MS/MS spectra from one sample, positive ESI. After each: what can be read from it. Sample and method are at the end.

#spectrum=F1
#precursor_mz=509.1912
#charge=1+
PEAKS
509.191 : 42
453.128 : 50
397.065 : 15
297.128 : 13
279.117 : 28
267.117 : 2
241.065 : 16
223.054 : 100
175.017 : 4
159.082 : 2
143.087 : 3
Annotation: Likely metal adduct ion. Estimated probability 0.66. Retention time: 2208 s.

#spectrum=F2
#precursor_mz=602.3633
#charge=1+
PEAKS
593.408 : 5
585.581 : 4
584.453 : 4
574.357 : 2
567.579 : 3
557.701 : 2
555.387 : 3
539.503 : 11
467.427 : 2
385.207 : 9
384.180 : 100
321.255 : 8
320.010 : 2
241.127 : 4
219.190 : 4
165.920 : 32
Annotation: [M+Na]+ of C34H49N3O5, probably Cn1c(=O)n(Cc2cc(C(C)(C)C)c(O)c(C(C)(C)C)c2)c(=O)n(Cc2cc(C(C)(C)C)c(O)c(C(C)(C)C)c2)c1=O. Class: Benzene and substituted derivatives. A better scan would help confirm this. Estimated probability 0.73. Retention time: 2130 s.
Chance of each structure for C34H49N3O5 [M+Na]+: Cn1c(=O)n(Cc2cc(C(C)(C)C)c(O)c(C(C)(C)C)c2)c(=O)n(Cc2cc(C(C)(C)C)c(O)c(C(C)(C)C)c2)c1=O 0.73; none of these 0.27

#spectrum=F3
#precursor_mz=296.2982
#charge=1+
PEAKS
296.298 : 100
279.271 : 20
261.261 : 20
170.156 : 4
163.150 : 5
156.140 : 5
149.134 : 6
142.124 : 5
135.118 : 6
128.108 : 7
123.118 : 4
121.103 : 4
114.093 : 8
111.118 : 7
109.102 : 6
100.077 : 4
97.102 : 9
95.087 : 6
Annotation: Neutral losses: NH3 to 279.271, H2O + NH3 to 261.261. Peaks explained: 279.271 C19H35O+, 261.261 C19H33+. A weak lead: FA 19:1 amide, C19H37NO, [M+H]+. Estimated probability 0.67. Retention time: 2139 s.

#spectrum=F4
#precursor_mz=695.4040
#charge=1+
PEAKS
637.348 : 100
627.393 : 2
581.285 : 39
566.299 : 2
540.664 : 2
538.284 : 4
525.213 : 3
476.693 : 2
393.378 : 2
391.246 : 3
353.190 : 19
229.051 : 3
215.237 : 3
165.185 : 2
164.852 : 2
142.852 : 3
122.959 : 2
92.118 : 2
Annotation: No formula scored well. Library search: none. Retention time: 2264 s.

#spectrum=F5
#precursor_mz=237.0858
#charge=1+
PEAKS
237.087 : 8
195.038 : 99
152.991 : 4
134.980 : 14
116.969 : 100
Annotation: Likely calcium adduct ion: CaC8H21O3S+. Estimated probability 0.93. Retention time: 2232 s.

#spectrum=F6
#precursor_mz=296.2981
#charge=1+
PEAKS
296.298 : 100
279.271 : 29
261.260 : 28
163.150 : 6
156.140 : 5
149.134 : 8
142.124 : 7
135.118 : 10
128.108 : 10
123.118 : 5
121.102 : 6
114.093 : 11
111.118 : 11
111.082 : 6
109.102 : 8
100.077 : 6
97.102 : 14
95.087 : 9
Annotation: Neutral losses: NH3 to 279.271, H2O + NH3 to 261.260. Main product ions: 279.271 C19H35O+, 261.260 C19H33+, 135.118 C10H15+, 114.093 C6H12NO+, 111.118 C8H15+, 97.102 C7H13+. A weak lead: FA 19:1 amide, C19H37NO, [M+H]+. Estimated probability 0.69. Retention time: 2205 s.

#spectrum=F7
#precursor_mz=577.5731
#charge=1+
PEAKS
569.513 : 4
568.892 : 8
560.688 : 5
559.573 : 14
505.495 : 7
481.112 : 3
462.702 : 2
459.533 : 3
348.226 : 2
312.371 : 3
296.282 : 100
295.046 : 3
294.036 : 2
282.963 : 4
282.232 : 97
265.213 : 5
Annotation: Ranked ion formulas (unconfirmed): C37H73N2O2+, score 0.09. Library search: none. Retention time: 2165 s.

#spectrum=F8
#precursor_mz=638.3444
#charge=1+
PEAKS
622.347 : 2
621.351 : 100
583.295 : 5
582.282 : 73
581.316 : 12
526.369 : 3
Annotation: Neutral losses: C4H8 to 582.282. Tentative composition C33H54NO7P2+. Another ion of the same compound would help confirm this. Some main peaks are unassigned, so the spectrum may be mixed. Retention time: 2220 s.

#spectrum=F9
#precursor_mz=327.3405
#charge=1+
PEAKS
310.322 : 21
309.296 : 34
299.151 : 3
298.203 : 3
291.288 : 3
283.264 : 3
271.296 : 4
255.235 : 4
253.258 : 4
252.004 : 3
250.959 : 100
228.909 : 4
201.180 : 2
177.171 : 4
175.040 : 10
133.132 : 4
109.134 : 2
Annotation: The ion is C20H43N2O+. A better scan would help confirm this. Some main peaks are unassigned, so the spectrum may be mixed. Retention time: 2179 s.

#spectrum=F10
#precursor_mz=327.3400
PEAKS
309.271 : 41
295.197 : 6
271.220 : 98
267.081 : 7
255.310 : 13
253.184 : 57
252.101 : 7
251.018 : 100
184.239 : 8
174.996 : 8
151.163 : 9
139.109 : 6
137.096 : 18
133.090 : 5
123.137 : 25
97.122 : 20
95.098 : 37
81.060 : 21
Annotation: Tentative composition C20H43N2O+. A better scan would help confirm this. Some main peaks are unassigned, so the spectrum may be mixed. Retention time: 2247 s.

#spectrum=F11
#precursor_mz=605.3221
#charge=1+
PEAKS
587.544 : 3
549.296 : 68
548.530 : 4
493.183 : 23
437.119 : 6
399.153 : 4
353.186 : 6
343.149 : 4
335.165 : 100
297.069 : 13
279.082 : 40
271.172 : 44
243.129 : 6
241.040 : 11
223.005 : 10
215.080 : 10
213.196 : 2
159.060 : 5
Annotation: The ion is C33H51O6P2+. A better scan would help confirm this. Retention time: 2242 s.

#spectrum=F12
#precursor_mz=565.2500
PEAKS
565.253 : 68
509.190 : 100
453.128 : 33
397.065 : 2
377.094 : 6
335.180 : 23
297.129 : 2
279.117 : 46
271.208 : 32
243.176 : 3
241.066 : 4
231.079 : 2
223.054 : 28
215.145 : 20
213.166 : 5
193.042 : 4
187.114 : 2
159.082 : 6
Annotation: Neutral losses: C4H8 to 509.190. Tentative composition C29H43O7P2+. Estimated probability 0.58. Retention time: 2221 s.

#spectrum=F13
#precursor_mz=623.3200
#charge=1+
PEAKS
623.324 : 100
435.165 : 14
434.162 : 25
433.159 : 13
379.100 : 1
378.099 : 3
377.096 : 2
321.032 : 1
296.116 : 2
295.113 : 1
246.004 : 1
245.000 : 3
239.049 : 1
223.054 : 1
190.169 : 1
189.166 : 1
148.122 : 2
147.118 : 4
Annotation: Ion C33H51O7P2+, likely [M+H]+ of C33H50O7P2; structure open. The selected precursor is its M+2 isotope peak. Estimated probability 0.75. Retention time: 2223 s.

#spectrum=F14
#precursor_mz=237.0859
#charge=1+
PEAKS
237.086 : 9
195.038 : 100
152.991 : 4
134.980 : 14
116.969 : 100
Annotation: Likely calcium adduct ion: CaC8H21O3S+. Estimated probability 0.93. Retention time: 2144 s.

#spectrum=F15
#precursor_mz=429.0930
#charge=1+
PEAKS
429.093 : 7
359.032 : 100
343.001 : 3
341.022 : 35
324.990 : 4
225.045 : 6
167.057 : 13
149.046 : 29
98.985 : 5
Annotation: Likely siloxane background ion. Estimated probability 0.95. Retention time: 2213 s.

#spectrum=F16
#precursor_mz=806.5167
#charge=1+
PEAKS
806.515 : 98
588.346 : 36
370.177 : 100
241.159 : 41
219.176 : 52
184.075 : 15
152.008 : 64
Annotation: [M+Na]+ of C48H69N3O6; a weak lead is CC(C)Cc1cc(Cn2c(=O)n(Cc3cc(CC(C)C)c(O)c(C(C)(C)C)c3)c(=O)n(Cc3cc(CC(C)C)c(O)c(C(C)(C)C)c3)c2=O)cc(C(C)(C)C)c1O or something close to it. Estimated probability 0.51. Retention time: 2249 s.
Chance of each structure for C48H69N3O6 [M+Na]+: Irganox 3114, CC(C)(C)c1cc(Cn2c(=O)n(Cc3cc(C(C)(C)C)c(O)c(C(C)(C)C)c3)c(=O)n(Cc3cc(C(C)(C)C)c(O)c(C(C)(C)C)c3)c2=O)cc(C(C)(C)C)c1O 0.30; CC(C)Cc1cc(Cn2c(=O)n(Cc3cc(CC(C)C)c(O)c(C(C)(C)C)c3)c(=O)n(Cc3cc(CC(C)C)c(O)c(C(C)(C)C)c3)c2=O)cc(C(C)(C)C)c1O 0.03; none of these 0.67

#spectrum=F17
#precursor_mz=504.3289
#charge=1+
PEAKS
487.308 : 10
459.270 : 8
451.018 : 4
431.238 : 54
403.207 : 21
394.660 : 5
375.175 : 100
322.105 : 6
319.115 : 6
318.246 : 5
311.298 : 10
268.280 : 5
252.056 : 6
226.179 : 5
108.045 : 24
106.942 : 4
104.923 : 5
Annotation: Tentative composition C29H47NO4P+. Estimated probability 0.80. Retention time: 2194 s.

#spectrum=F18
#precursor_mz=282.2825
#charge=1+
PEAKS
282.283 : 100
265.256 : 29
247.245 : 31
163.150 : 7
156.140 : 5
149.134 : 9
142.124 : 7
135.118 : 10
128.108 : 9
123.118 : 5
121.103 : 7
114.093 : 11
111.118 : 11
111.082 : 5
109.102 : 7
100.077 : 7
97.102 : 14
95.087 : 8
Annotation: Neutral losses: NH3 to 265.256, H2O + NH3 to 247.245. Peaks explained: 265.256 C18H33O+, 247.245 C18H31+, 114.093 C6H12NO+, 97.102 C7H13+. A weak lead: FA 18:1 amide, C18H35NO, [M+H]+. Estimated probability 0.53. Retention time: 2173 s.

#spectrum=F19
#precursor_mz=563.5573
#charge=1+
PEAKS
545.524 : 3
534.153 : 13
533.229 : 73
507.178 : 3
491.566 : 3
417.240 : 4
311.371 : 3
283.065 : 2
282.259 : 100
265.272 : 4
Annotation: Probably FA 18:1 amide, C18H35NO, as [2M+H]+. Another ion of the same compound would help confirm this. Estimated probability 0.83. Retention time: 2174 s.

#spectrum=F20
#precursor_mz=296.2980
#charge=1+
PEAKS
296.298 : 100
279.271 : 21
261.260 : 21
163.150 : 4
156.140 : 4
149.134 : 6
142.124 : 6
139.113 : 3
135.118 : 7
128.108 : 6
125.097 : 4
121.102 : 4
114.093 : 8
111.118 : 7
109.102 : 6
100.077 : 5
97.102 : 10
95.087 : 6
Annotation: Neutral losses: NH3 to 279.271, H2O + NH3 to 261.260. Main product ions: 279.271 C19H35O+, 261.260 C19H33+, 135.118 C10H15+, 114.093 C6H12NO+, 111.118 C8H15+, 97.102 C7H13+. A weak lead: FA 19:1 amide, C19H37NO, [M+H]+. Estimated probability 0.69. Retention time: 2271 s.

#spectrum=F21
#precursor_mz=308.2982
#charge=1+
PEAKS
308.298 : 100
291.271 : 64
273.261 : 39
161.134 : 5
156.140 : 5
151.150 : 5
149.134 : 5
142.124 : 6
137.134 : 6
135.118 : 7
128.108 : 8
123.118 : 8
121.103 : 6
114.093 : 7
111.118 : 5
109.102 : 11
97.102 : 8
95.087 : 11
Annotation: Neutral losses: NH3 to 291.271, H2O + NH3 to 273.261. Probably FA 20:2 amide, C20H37NO, as [M+H]+. Estimated probability 0.88. Retention time: 2142 s.

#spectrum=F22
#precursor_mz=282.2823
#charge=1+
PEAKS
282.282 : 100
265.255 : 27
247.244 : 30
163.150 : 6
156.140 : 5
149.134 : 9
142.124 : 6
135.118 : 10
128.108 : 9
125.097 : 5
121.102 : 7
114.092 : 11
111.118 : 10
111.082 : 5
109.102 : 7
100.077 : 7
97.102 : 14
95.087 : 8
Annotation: Neutral losses: NH3 to 265.255, H2O + NH3 to 247.244. A weak lead: FA 18:1 amide, C18H35NO, [M+H]+. Estimated probability 0.53. Retention time: 2236 s.

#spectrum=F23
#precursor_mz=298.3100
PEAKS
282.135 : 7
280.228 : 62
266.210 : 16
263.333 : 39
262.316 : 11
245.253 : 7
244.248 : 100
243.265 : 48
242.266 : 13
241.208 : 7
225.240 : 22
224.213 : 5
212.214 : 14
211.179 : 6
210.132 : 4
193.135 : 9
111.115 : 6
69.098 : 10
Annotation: Tentative composition C19H40NO+. A better scan would help confirm this. Retention time: 2285 s.

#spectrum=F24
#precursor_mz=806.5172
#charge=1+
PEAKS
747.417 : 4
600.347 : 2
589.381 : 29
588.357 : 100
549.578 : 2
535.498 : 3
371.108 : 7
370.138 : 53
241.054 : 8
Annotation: Ion C48H69N3NaO6+, likely [M+Na]+ of C48H69N3O6; structure open. Class: Benzene and substituted derivatives. A better scan would help confirm this. Estimated probability 0.75. Retention time: 2187 s.
Chance of each structure for C48H69N3O6 [M+Na]+: Irganox 3114, CC(C)(C)c1cc(Cn2c(=O)n(Cc3cc(C(C)(C)C)c(O)c(C(C)(C)C)c3)c(=O)n(Cc3cc(C(C)(C)C)c(O)c(C(C)(C)C)c3)c2=O)cc(C(C)(C)C)c1O 0.30; none of these 0.70

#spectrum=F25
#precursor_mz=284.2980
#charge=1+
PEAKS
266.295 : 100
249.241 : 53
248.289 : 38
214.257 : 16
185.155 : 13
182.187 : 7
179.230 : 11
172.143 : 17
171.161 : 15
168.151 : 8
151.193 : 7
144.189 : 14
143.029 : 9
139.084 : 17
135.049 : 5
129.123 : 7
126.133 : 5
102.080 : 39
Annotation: Tentative composition C18H38NO+. A better scan would help confirm this. Retention time: 2286 s.

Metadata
Sample origin: Mus musculus
Acquired on: LTQ Orbitrap Velos
Preparation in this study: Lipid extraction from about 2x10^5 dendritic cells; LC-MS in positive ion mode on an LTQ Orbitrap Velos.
Time: 12 h
Method: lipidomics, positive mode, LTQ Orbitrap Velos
Treatment: West Nile virus wild type (WNV-NY)
Material: dendritic cells
Dataset: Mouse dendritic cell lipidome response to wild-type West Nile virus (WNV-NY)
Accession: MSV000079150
